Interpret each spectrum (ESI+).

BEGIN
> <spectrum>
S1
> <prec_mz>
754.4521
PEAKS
1. (360.193 999)
2. (296.198 404)
3. (197.129 243) C10H17N2O2+
4. (263.140 237) C14H19N2O3+
5. (361.196 208)
6. (754.452 128) C39H60N7O8+ precursor
7. (395.266 123)
8. (169.134 98) C9H17N2O+
9. (297.201 66)
10. (492.319 50)
11. (367.272 45)
12. (264.142 38)
13. (459.261 36)
14. (393.251 32)
15. (198.131 31)
16. (396.268 30)
17. (362.198 27)
18. (195.113 26)
END
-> Ion C39H60N7O8+, likely [M+H]+ of C39H59N7O8; structure open. Class: Polypeptides. Estimated probability 0.88. It comes off at 4.9 min.
Ranked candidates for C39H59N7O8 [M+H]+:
CC(C)C(N)C(=O)N1CCCC1C(=O)NC(C(=O)NC(C(=O)N1CCCC1C(=O)N1CCCC1C(=O)NC(Cc1ccccc1)C(=O)O)C(C)C)C(C)C (in silico) 0.12
not listed 0.88

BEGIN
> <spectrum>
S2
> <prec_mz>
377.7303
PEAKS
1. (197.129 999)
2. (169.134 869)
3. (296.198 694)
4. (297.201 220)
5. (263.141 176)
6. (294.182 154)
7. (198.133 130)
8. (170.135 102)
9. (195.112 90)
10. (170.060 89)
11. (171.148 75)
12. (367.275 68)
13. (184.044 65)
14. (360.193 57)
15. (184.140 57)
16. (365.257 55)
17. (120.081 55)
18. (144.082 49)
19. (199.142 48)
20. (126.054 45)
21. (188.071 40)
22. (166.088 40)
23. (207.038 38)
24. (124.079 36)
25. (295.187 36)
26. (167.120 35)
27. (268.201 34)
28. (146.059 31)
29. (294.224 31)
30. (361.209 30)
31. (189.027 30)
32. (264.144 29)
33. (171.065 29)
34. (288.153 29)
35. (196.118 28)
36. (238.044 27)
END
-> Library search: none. No formula scored well. Fragments with one fitting formula: 169.134 C9H17N2O+, 120.081 C8H10N+. It comes off at 5.0 min.

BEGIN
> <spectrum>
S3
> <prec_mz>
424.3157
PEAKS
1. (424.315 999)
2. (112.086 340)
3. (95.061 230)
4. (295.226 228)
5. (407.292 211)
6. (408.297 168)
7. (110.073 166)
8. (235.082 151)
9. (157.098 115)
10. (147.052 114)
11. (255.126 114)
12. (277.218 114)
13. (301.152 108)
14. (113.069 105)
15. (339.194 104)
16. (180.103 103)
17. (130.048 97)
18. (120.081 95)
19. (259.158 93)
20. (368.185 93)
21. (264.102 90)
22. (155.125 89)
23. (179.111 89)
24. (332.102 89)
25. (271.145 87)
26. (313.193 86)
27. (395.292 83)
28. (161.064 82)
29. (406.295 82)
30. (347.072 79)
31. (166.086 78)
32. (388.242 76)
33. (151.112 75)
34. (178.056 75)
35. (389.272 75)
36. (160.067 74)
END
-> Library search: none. Tentative formulas, best first: C23H42N3O4+ (score 0.80, explains 60%). Under C23H42N3O4+: main product ions: 407.292 C23H39N2O4+, 395.292 C22H39N2O4+, 295.226 C18H31O3+, 277.218 C18H29O2+, 180.103 C10H14NO2+, 166.086 C9H12NO2+, 157.098 C7H13N2O2+, 151.112 C10H15O+, 120.081 C8H10N+, 112.086 C5H10N3+, 95.061 C5H7N2+. It comes off at 5.0 min.

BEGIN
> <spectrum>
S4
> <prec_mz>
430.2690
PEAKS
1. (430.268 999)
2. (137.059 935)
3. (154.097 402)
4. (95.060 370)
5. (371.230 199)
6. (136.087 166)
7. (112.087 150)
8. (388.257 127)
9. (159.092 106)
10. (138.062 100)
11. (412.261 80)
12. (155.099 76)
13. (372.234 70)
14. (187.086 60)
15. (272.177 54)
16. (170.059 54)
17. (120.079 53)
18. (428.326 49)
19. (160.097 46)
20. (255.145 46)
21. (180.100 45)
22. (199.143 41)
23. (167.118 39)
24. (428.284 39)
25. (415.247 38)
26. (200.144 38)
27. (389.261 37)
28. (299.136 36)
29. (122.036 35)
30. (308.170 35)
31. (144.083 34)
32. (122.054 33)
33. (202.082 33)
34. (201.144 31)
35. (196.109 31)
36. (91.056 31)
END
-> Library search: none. Tentative formulas, best first: C24H36N3O4+ (score 0.44, explains 89%). Losses from the precursor: C2H2O to 388.257. Fragments with one fitting formula: 95.060 C5H7N2+. It comes off at 5.1 min.

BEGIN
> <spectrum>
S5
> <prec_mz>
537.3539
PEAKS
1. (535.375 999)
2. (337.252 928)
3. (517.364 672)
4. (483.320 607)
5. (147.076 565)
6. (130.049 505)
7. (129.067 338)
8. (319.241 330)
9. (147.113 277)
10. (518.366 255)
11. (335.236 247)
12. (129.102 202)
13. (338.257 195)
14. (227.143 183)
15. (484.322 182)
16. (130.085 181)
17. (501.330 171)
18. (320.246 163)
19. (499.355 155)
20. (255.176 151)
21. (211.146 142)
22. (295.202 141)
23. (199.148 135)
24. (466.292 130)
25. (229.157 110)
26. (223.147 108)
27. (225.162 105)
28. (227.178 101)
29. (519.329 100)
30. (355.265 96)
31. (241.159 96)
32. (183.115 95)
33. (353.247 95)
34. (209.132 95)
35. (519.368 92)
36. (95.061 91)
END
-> Tentatively Gln-CA, CC(CCC(=O)NC(CCC(N)=O)C(=O)O)C1CCC2C3C(O)CC4CC(O)CCC4(C)C3CC(O)C12C (C29H48N2O7, [M+H]+). It comes off at 5.2 min.

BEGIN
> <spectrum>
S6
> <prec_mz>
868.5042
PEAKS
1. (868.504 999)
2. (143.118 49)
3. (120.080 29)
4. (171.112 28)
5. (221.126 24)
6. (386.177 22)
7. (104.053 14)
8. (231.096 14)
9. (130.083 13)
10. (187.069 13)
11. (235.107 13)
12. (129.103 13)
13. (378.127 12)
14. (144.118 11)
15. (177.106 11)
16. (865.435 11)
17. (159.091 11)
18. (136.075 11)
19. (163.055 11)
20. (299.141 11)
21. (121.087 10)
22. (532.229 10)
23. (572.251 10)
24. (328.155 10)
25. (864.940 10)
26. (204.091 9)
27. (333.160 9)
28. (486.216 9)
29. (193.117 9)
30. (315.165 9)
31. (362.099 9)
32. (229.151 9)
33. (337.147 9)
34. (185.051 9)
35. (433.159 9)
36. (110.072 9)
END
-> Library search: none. No formula scored well. Fragments with one fitting formula: 159.091 C10H11N2+, 129.103 C6H13N2O+, 120.080 C8H10N+. Often a marker: 159.091 (tryptophan immonium), 120.080 (phenylalanine immonium); isomers are possible. It comes off at 5.2 min.

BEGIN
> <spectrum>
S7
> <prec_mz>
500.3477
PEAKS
1. (500.348 999) C29H46N3O4+ precursor
2. (482.338 440) C29H44N3O3+ (loss of H2O)
3. (112.087 295) C5H10N3+
4. (464.328 166) C29H42N3O2+ (loss of 2 H2O)
5. (95.059 126) C5H7N2+
6. (483.339 117)
7. (162.112 56) C7H16NO3+
8. (465.331 49)
9. (446.320 37)
10. (447.316 33)
11. (317.223 29) C19H29N2O2+
12. (211.144 28) C11H19N2O2+
13. (150.105 28)
14. (159.091 28) C10H11N2+
15. (110.070 27) C5H8N3+
16. (484.342 27)
17. (136.074 26) C8H10NO+
18. (213.125 24)
19. (120.081 24) C8H10N+
20. (256.094 22)
21. (185.079 21)
22. (184.072 21) C7H10N3O3+
23. (166.087 21) C9H12NO2+
24. (335.237 20) C24H31O+
25. (299.138 20) C17H19N2O3+
26. (227.141 20)
27. (137.057 19)
28. (343.161 19)
29. (301.089 18)
30. (210.144 18) C7H20N3O4+
31. (217.120 17)
32. (303.144 17)
33. (466.328 17)
34. (225.157 17)
35. (243.119 17)
36. (153.023 16)
END
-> Ion C29H46N3O4+, likely [M+H]+ of C29H45N3O4; structure open. Estimated probability 0.82. It comes off at 5.3 min.
Ranked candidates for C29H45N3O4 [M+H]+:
CC(CCC(=O)NCCc1cnc[nH]1)C1CCC2C3C(=O)CC4CC(O)CCC4(C)C3CC(O)C12C (in silico) 0.17
CC(CCC(=O)NCCc1cnc[nH]1)C1CCC2C3C(=O)C(O)C4CC(O)CCC4(C)C3CCC12C (in silico) 0.03
not listed 0.80

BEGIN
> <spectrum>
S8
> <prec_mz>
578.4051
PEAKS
1. (578.405 999) C33H56NO7+ precursor
2. (255.210 150) C19H27+
3. (161.134 103)
4. (560.394 100) C33H54NO6+ (loss of H2O)
5. (256.213 70)
6. (435.276 59) C25H39O6+
7. (114.092 35) C6H12NO+
8. (561.398 34)
9. (107.086 32) C8H11+
10. (272.170 28)
11. (147.116 27) C11H15+
12. (120.081 25) C8H10N+
13. (273.218 24)
14. (159.117 22) C12H15+
15. (481.272 21)
16. (127.038 20) C6H7O3+
17. (560.450 19)
18. (126.128 16) C8H16N+
19. (436.277 16)
20. (283.142 15) C14H21NO5+•
21. (162.137 15)
22. (417.353 15) C31H45+
23. (199.146 15)
24. (173.094 15)
25. (398.342 14) C27H44NO+
26. (145.098 14)
27. (171.120 14)
28. (263.141 14) C19H19O+
29. (229.153 14)
30. (301.159 14) C22H21O+
31. (292.165 14)
32. (119.086 14) C9H11+
33. (159.090 14)
34. (201.160 13)
35. (105.071 13)
36. (274.221 13)
END
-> Tentatively CC1CCC2(NC1)OC1CC3C4CCC5CC(OC6OC(CO)C(O)C(O)C6O)CCC5(C)C4CCC3(C)C1C2C or a related isomer (C33H55NO7, [M+H]+). Class: Steroids and steroid derivatives. Estimated probability 0.66. It comes off at 5.3 min.
Ranked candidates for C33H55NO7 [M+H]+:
CC1CCC2(NC1)OC1CC3C4CCC5CC(OC6OC(CO)C(O)C(O)C6O)CCC5(C)C4CCC3(C)C1C2C 0.66
not listed 0.34

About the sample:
Organisms in the study include: Homo sapiens, Rattus norvegicus
Acquired on: maXis
Preparation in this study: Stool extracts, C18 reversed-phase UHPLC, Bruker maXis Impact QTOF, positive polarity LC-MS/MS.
Material: stool
Method: C18 RP-UHPLC, positive mode, Bruker maXis Impact
Study: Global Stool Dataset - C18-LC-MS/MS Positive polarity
